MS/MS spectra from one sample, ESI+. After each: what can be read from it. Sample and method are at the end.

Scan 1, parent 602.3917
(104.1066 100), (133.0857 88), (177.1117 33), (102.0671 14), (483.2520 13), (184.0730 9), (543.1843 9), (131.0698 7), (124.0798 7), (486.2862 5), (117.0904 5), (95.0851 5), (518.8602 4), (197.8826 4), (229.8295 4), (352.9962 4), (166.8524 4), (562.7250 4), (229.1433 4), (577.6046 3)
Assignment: Small ions: 133.0857 C6H13O3+, 131.0698 C6H11O3+, 104.1066 C5H14NO+. Eluted at 6.7 min.

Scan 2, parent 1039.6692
(184.0732 100) = C5H15NO4P+, (520.3398 91), (104.1067 56) = C5H14NO+, (521.3423 22), (502.3295 17), (503.3330 4), (185.0767 4), (258.1100 3), (124.9997 3), (337.2738 2), (105.1100 2)
Assignment: Ion formula probably C52H101N2O14P2+. Eluted at 6.8 min.

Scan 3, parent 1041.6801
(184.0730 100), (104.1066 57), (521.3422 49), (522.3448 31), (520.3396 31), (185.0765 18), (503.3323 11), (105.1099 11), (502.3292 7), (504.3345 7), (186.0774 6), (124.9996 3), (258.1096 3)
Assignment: Ion formula probably C52H101N2O14P2+. The selected precursor is its M+2 isotope peak. Eluted at 6.8 min.

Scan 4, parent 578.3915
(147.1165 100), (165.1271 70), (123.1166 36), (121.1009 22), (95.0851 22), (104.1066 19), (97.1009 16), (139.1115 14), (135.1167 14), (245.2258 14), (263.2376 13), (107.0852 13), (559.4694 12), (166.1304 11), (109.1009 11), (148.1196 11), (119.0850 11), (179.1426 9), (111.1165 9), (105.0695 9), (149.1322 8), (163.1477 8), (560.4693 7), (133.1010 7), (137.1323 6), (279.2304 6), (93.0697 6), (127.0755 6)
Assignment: Small ions: 165.1271 C11H17O+, 163.1477 C12H19+, 149.1322 C11H17+, 147.1165 C11H15+, 139.1115 C9H15O+, 137.1323 C10H17+, 135.1167 C10H15+, 133.1010 C10H13+, 127.0755 C7H11O2+, 123.1166 C9H15+, 121.1009 C9H13+, 119.0850 C9H11+, 111.1165 C8H15+, 109.1009 C8H13+, 107.0852 C8H11+, 105.0695 C8H9+, 104.1066 C5H14NO+, 97.1009 C7H13+, 95.0851 C7H11+, 93.0697 C7H9+. Eluted at 6.9 min.

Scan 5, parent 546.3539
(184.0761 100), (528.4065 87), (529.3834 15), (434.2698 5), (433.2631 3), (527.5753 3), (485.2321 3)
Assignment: Composition C28H53NO7P+; not identified further. A better scan would help confirm this. Some main peaks are unassigned, so the spectrum may be mixed. Eluted at 7.0 min.

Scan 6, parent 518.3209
(146.9817 100) = C2H5NaO4P+, (459.2482 98) = C21H41NaO7P+ (loss of C3H9N), (313.2737 71) = C19H37O3+, (518.3221 20) = C24H50NNaO7P+ (precursor), (335.2556 4), (104.1067 3)
Assignment: A weak lead: LPC 16:0, C24H50NO7P, [M+Na]+. Eluted at 7.1 min.

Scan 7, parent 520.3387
(184.0732 100) = C5H15NO4P+, (104.1067 41) = C5H14NO+, (520.3392 19) = C26H51NO7P+ (precursor), (146.9817 14), (502.3294 10) = C26H49NO6P+ (loss of H2O), (461.2543 8), (460.2517 7), (314.2770 5), (315.2798 4), (313.2734 3), (337.2744 2), (258.1100 2)
Assignment: A weak lead: LPC 18:2, C26H50NO7P, [M+H]+. Eluted at 7.2 min.

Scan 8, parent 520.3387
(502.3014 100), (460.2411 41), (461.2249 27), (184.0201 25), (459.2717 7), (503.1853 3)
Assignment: Composition C26H51NO7P+; not identified further. A better scan would help confirm this. Eluted at 7.2 min.

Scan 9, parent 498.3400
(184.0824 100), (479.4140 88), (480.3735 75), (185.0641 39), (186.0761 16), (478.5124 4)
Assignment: Ion formula probably C27H48NO7+. A better scan would help confirm this. Some main peaks are unassigned, so the spectrum may be mixed. Eluted at 7.2 min.

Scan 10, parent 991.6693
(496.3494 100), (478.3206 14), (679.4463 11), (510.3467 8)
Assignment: A weak lead: LPC 16:0, C24H50NO7P, [2M+H]+. Another ion of the same compound would help confirm this. Eluted at 7.2 min.

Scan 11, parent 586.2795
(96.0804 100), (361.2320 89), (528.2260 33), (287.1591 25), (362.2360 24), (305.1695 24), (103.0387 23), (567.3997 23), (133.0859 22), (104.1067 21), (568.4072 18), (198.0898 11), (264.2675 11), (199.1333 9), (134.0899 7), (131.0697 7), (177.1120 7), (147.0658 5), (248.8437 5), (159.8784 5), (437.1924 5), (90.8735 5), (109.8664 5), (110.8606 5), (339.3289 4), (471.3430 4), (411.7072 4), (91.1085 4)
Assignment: Small ions: 133.0859 C6H13O3+, 104.1067 C5H14NO+, 103.0387 C4H7O3+, 96.0804 C6H10N+. Eluted at 7.3 min.

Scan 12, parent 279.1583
(149.0230 100) = C8H5O3+ (loss of C8H18O), (184.0686 4)
Assignment: Ion C16H23O4+, likely [M+H]+ of C16H22O4; structure open. Eluted at 7.4 min.
Ranked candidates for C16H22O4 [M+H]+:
  Diisobutyl phthalate, CC(C)COC(=O)c1ccccc1C(=O)OCC(C)C: 29%
  Dibutyl phthalate, CCCCOC(=O)c1ccccc1C(=O)OCCCC: 8%
  Octyl hydrogen phthalate, CCCCCCCCOC(=O)c1ccccc1C(=O)O: 5%
  none of these: 58%

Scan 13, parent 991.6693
(496.3454 100), (599.4324 34) = C29H65N2O6P2+, (478.3527 17) = C28H48NO5+, (510.3608 7), (497.2667 6), (600.4070 3)
Assignment: Ion formula probably C48H101N2O14P2+. Eluted at 7.4 min.

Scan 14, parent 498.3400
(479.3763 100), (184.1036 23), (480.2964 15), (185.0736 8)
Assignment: Ion formula probably C27H48NO7+. A better scan would help confirm this. Some main peaks are unassigned, so the spectrum may be mixed. Eluted at 7.4 min.

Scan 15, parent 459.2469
(459.2478 100) = C21H41NaO7P+ (precursor), (146.9816 25) = C2H5NaO4P+, (313.2734 19) = C19H37O3+ (loss of C2H4NaO4P), (415.2215 3) = C19H37NaO6P+ (loss of C2H4O), (176.9922 1), (257.2465 1), (335.2562 1)
Assignment: Tentatively C=COP(=O)(O)OCC(O)COC(=O)CCCCCCCCCCCCCCC or a related isomer (C21H41O7P, [M+Na]+). Eluted at 7.6 min.
Ranked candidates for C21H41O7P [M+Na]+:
  C=COP(=O)(O)OCC(O)COC(=O)CCCCCCCCCCCCCCC: 25%
  CCCCCCCCCCCCCCCC(=O)OCC(O)COP1(=O)OCCO1 (in silico): 10%
  none of these: 65%

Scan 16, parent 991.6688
(496.3432 100), (599.4352 38) = C30H63O11+, (478.3429 16) = C28H49NO3P+, (510.3623 7)
Assignment: Ion formula probably C48H101N2O14P2+. Eluted at 7.6 min.

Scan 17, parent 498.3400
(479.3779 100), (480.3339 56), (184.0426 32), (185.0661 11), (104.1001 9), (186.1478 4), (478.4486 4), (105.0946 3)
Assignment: Ion formula probably C27H48NO7+. A better scan would help confirm this. Some main peaks are unassigned, so the spectrum may be mixed. Eluted at 7.6 min.

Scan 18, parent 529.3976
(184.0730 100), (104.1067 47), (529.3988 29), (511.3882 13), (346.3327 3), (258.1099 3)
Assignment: Neutral losses: H2O to 511.3882. Tentative formulas, best first: C32H53N2O4+ (89% of fragment height); C25H58N2O7P+ (96% of fragment height). The first would be C32H52N2O4 as [M+H]+. If C32H53N2O4+: assigned ions: 511.3882 C32H51N2O3+, 104.1067 C5H14NO+. Eluted at 7.6 min.

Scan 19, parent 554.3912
(255.2312 100) = C16H31O2+, (104.1067 89) = C5H14NO+, (495.2733 56), (184.0726 51) = C5H15NO4P+, (495.3307 45), (163.0152 24) = C5H8O4P+, (496.3233 22), (105.9294 19), (124.9997 17) = C2H6O4P+, (301.7315 15), (305.3432 15), (165.9935 14), (361.0848 14), (128.8938 14)
Assignment: Ion formula probably C26H57N3O7P+. A better scan would help confirm this. Eluted at 7.6 min.

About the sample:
Instrument: LTQ Velos ETD
Sample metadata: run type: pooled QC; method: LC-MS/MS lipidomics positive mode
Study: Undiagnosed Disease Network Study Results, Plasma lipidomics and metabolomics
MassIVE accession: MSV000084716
